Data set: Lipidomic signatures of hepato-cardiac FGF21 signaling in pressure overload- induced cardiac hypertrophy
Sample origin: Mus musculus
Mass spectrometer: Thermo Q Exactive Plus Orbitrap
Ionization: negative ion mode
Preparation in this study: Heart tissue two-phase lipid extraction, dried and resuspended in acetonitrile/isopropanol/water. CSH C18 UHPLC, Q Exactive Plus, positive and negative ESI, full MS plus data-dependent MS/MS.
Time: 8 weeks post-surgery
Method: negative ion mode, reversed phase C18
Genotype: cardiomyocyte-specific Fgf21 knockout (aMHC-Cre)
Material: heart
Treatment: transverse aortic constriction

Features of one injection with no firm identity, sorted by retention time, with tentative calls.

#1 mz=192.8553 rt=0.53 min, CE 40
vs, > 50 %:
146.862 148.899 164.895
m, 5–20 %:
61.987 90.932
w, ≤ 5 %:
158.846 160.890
Reads as inorganic or metal-containing ion. Confidence 0.80.

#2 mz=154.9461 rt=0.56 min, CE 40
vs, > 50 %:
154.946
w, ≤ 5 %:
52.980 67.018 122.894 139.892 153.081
Reads as inorganic or metal-containing ion. Confidence 0.65.

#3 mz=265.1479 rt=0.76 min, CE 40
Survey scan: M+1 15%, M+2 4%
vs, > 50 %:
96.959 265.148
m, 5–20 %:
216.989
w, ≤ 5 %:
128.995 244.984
Ion formula C12H25O4S-; adduct and structure open. A better scan would help confirm this.

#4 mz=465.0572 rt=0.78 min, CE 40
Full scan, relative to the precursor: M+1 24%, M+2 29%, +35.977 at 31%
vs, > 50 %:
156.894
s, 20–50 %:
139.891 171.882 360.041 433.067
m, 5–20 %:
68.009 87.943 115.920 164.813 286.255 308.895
Reads as inorganic or metal-containing ion. Confidence 0.80.

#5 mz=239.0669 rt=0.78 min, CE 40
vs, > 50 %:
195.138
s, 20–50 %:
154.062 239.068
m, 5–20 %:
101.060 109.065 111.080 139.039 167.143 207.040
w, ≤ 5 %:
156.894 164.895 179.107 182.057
No confident formula. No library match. The spectrum may be mixed.

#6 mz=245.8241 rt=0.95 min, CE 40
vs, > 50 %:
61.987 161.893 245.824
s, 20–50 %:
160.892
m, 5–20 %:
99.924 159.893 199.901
Reads as inorganic or metal-containing ion. Confidence 0.80.

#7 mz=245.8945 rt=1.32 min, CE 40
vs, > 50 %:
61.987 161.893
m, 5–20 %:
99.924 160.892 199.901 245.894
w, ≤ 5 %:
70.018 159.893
Reads as inorganic or metal-containing ion. Confidence 0.80. The spectrum may be mixed.

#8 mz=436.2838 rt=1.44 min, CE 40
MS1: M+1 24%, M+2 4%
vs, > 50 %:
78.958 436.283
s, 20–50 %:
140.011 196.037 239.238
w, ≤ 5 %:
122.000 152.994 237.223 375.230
Ion formula C21H43NO6P-; adduct and structure open.

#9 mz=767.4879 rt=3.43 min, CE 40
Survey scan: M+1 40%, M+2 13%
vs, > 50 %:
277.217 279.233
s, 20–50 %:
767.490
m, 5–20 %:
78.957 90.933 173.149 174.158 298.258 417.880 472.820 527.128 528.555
Likely formula C42H73O10P ([M-H]-, ion C42H72O10P-). Class: Glycerophospholipids. A better scan would help confirm this. Confidence 0.86.
Peaks:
- 767.490: C42H72O10P- precursor
- 279.233: C18H31O2-
- 277.217: C18H29O2-

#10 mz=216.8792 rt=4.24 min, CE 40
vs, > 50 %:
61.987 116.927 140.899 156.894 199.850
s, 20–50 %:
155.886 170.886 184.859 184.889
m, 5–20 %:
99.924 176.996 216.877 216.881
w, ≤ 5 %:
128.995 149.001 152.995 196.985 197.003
Reads as inorganic or metal-containing ion. Confidence 0.80. The spectrum may be mixed.

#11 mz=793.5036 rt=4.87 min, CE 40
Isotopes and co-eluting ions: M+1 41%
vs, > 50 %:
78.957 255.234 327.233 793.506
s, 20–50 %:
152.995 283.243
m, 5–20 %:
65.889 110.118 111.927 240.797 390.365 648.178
Ion formula C44H74O10P-; adduct and structure open. A better scan would help confirm this.

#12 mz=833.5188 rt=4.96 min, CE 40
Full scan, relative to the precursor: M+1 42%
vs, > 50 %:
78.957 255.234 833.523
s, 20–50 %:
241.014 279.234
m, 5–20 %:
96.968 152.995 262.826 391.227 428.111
Ion formula C43H78O13P-; adduct and structure open.

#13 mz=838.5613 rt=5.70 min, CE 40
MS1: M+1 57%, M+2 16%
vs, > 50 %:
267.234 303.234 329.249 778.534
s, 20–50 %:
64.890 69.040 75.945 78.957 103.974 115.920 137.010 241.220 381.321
Ion formula C46H81NO10P-; adduct and structure open. A better scan would help confirm this.

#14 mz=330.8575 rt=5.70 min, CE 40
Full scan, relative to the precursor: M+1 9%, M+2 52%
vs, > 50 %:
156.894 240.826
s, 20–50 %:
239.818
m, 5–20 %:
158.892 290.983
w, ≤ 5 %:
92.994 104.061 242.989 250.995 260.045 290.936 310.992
Reads as inorganic or metal-containing ion. Confidence 0.80.

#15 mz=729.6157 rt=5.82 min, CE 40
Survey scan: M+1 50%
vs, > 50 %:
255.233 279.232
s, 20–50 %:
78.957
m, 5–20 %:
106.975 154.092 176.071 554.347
Candidate ion formulas, none certain: C43H86O6P- 0.33. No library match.

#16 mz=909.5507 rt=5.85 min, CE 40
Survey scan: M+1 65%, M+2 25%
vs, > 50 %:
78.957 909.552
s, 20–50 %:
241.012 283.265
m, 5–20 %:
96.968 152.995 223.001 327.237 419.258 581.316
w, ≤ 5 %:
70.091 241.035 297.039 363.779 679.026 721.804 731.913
Ion formula C49H82O13P-; adduct and structure open. A better scan would help confirm this.

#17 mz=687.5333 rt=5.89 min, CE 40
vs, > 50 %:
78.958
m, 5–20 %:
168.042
Tentative composition C39H76O7P-. Much of the strong signal is not assigned to this ion.

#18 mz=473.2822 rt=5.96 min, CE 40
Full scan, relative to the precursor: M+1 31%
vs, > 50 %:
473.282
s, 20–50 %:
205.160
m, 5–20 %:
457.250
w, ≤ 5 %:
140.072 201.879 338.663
Candidate ion formulas, none certain: C30H37N2O3- 0.26. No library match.

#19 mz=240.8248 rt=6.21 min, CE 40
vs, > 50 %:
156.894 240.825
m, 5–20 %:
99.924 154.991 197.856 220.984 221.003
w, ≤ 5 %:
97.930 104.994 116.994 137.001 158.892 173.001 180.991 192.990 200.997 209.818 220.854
Reads as inorganic or metal-containing ion. Confidence 0.80.

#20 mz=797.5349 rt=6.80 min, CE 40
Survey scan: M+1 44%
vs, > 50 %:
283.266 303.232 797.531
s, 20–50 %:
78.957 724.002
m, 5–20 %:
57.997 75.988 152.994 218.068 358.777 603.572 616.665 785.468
Ion formula C44H78O10P-; adduct and structure open. A better scan would help confirm this.

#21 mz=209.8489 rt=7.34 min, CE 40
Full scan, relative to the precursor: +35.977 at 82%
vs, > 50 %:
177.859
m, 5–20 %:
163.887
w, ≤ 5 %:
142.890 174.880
Reads as inorganic or metal-containing ion. Confidence 0.80.

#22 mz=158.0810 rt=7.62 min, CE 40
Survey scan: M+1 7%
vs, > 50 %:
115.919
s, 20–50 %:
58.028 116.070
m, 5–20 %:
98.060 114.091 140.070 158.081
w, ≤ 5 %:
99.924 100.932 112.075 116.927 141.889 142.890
Mass differences fit C2H2O to 116.070, CO2 to 114.091. No confident formula. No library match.

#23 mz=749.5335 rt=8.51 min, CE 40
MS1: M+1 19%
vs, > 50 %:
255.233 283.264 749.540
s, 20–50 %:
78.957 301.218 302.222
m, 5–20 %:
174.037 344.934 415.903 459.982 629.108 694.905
Probably PE O-38:6, C43H76NO7P, as [M-H]-. The selected precursor is its M+1 isotope peak. Confidence 0.90.

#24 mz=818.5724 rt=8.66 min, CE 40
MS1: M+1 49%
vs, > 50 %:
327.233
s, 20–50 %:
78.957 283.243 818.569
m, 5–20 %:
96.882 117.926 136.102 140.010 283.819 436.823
Likely formula C47H82NO8P ([M-H]-, ion C47H81NO8P-). Class: Glycerophospholipids. Confidence 0.83.
Peaks:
- 818.569: C47H81NO8P- precursor
- 327.233: C22H31O2-
- 283.243: C21H31-
- 140.010: C6H4O4-•

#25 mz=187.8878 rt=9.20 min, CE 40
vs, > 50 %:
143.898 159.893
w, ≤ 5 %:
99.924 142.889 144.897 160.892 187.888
Reads as inorganic or metal-containing ion. Confidence 0.80.
